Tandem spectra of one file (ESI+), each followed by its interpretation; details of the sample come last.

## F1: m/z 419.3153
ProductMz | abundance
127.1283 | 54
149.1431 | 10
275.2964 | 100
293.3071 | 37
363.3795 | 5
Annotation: The ion is C26H43O4+. This scan alone may not settle the call. RT 2479 s.

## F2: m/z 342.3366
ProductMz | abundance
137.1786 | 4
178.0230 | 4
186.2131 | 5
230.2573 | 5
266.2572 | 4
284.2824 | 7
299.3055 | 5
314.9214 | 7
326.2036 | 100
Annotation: Tentative composition C21H44NO2+. This scan alone may not settle the call. Much of the strong signal is not assigned to this ion. RT 2498 s.

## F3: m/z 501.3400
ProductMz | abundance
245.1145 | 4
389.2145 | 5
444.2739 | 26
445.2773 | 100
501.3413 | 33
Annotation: Precursor loses C4H8 to 445.2773. Candidate ion formulas, none certain: C27H49O8+, score 0.34. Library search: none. RT 2490 s.

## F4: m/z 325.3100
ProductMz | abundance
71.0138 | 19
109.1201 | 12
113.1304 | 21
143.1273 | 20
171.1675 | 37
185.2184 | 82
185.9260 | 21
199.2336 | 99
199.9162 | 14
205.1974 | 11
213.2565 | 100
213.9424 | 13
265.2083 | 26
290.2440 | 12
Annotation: The ion is C21H41O2+. This scan alone may not settle the call. Much of the strong signal is not assigned to this ion. RT 2504 s.

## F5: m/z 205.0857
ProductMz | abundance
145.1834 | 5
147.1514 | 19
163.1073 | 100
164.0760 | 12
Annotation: Tentative composition C12H13O3+. This scan alone may not settle the call. Much of the strong signal is not assigned to this ion. RT 2480 s.

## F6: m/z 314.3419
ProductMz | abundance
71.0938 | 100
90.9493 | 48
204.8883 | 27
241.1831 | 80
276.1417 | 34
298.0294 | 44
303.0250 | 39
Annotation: Tentative composition C20H44NO+. This scan alone may not settle the call. Much of the strong signal is not assigned to this ion. RT 2531 s.

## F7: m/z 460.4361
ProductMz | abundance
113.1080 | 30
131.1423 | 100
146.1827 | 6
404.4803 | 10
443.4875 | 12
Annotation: Low-mass fragments fit 131.1423 C8H19O+, 113.1080 C6H13N2+. No confident formula. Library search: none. RT 2485 s.

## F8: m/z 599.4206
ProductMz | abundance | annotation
286.3103 | 5 | 
314.3416 | 5 | 
375.1721 | 6 | C21H28O4P+
431.2347 | 38 | C25H36O4P+
487.2972 | 100 | C29H44O4P+
543.3597 | 26 | C33H52O4P+ (C4H8 lost)
Annotation: C37H60O4P+; most likely C37H59O4P as [M+H]+. No structure assigned. RT 2511 s.

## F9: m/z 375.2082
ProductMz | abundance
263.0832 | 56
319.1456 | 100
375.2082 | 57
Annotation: Precursor loses C4H8 to 319.1456. Candidate ion formulas, none certain: C23H32ClO2+, score 0.19. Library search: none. RT 2528 s.

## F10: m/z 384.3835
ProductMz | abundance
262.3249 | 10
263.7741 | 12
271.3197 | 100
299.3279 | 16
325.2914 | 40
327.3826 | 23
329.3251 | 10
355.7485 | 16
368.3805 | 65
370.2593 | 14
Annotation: The ion is C24H50NO2+. RT 2490 s.

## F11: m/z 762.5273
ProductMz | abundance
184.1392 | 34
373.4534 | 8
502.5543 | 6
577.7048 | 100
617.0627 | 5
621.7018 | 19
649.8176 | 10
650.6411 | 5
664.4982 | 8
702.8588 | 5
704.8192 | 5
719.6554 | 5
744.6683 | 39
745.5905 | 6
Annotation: Tentative composition C40H77NO10P+. Much of the strong signal is not assigned to this ion. RT 2496 s.

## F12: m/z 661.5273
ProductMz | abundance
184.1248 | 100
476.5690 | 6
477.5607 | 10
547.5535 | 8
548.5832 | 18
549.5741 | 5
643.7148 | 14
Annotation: Likely the lipid SM 31:1;O2 (C36H73N2O6P, [M+H]+). This scan alone may not settle the call. RT 2518 s.

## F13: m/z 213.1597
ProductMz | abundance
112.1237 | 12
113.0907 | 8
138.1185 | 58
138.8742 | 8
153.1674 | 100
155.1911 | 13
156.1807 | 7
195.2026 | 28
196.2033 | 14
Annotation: The ion is C11H21N2O2+. This scan alone may not settle the call. Much of the strong signal is not assigned to this ion. RT 2488 s.

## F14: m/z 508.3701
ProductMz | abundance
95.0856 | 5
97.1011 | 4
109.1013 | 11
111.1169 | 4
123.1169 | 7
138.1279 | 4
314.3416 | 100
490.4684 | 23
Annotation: Low-mass fragments fit 123.1169 C9H15+, 109.1013 C8H13+, 95.0856 C7H11+. No confident formula. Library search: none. RT 2503 s.

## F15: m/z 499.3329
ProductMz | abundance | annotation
331.1457 | 10 | C19H24O3P+
387.2081 | 100 | C23H32O3P+
443.2706 | 61 | C27H40O3P+ (C4H8 lost)
499.3319 | 6 | precursor
Annotation: Tentative composition C31H48O3P+. RT 2522 s.

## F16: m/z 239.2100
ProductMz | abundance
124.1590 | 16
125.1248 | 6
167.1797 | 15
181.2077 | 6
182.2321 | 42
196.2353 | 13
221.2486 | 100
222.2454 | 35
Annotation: The ion is C14H27N2O+. This scan alone may not settle the call. Much of the strong signal is not assigned to this ion. RT 2462 s.

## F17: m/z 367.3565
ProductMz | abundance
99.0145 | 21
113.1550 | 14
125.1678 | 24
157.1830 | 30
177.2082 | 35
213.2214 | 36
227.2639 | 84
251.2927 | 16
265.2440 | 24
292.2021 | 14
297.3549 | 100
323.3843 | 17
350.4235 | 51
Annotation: Tentative composition C24H47O2+. Much of the strong signal is not assigned to this ion. RT 2552 s.

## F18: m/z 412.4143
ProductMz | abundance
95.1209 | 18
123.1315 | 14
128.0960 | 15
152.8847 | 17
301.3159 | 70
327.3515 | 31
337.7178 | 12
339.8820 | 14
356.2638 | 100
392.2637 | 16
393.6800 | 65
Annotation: Tentative composition C26H54NO2+. Much of the strong signal is not assigned to this ion. RT 2510 s.

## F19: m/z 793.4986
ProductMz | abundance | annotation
359.4142 | 5 | 
431.4272 | 18 | C30H55O+
457.4023 | 100 | 
458.1085 | 8 | 
483.4431 | 38 | C30H59O4+
775.7277 | 19 | 
Annotation: Tentative composition C42H75NaO10P+. RT 2492 s.

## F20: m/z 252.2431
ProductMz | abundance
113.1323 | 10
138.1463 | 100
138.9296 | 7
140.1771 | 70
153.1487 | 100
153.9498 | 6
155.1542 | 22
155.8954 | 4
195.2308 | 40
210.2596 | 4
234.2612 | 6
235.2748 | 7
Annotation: The ion is C15H30N3+. This scan alone may not settle the call. Much of the strong signal is not assigned to this ion. RT 2470 s.

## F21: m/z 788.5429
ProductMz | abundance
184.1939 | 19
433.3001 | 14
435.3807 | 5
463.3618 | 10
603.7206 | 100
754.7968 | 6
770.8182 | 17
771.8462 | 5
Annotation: Tentative composition C42H79NO10P+. Much of the strong signal is not assigned to this ion. RT 2481 s.

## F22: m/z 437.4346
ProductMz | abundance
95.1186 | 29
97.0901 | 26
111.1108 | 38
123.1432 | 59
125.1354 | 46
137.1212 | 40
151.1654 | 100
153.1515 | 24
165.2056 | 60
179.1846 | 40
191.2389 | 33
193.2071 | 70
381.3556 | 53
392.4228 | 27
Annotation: The ion is C29H57O2+. This scan alone may not settle the call. Much of the strong signal is not assigned to this ion. RT 2469 s.

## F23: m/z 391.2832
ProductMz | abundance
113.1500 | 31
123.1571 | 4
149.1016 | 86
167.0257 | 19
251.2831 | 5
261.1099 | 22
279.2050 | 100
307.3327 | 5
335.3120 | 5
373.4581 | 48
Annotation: Tentative composition C24H39O4+. This scan alone may not settle the call. Much of the strong signal is not assigned to this ion. RT 2548 s.

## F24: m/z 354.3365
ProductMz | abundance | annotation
103.0755 | 13 | C5H11O2+
284.3312 | 100 | C19H42N+ (C3H2O2 lost)
Annotation: C22H44NO2+; most likely C22H43NO2 as [M+H]+. No structure assigned. RT 2483 s.

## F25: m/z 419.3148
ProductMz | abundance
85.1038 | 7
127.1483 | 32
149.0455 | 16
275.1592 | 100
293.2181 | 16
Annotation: C26H43O4+; most likely C26H42O4 as [M+H]+. No structure assigned. Much of the strong signal is not assigned to this ion. RT 2547 s.

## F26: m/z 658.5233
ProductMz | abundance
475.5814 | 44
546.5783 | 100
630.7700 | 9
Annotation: Reads as inorganic or metal-containing ion. This scan alone may not settle the call. RT 2510 s.

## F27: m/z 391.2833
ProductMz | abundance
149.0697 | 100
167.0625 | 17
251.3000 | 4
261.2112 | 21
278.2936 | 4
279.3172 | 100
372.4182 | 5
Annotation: Tentative composition C24H39O4+. This scan alone may not settle the call. Much of the strong signal is not assigned to this ion. RT 2467 s.

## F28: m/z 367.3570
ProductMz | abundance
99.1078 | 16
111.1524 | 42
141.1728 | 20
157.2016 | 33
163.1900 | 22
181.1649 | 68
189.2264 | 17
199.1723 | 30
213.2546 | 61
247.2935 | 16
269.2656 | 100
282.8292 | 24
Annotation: Tentative composition C24H47O2+. Much of the strong signal is not assigned to this ion. RT 2474 s.

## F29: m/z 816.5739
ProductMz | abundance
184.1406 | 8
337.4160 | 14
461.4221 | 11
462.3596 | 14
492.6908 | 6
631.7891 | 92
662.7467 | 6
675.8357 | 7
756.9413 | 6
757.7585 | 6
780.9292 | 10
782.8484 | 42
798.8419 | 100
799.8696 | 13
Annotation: Tentative composition C44H83NO10P+. This scan alone may not settle the call. Much of the strong signal is not assigned to this ion. RT 2511 s.

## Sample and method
Organism or sample type: Homo sapiens
MS platform: LTQ Orbitrap Velos
Preparation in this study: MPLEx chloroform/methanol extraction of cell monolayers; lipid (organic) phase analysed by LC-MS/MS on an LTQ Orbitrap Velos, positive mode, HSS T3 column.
Treatment: icMERS-CoV infection
Time: 24 h
Material: primary human airway epithelial cells
Method: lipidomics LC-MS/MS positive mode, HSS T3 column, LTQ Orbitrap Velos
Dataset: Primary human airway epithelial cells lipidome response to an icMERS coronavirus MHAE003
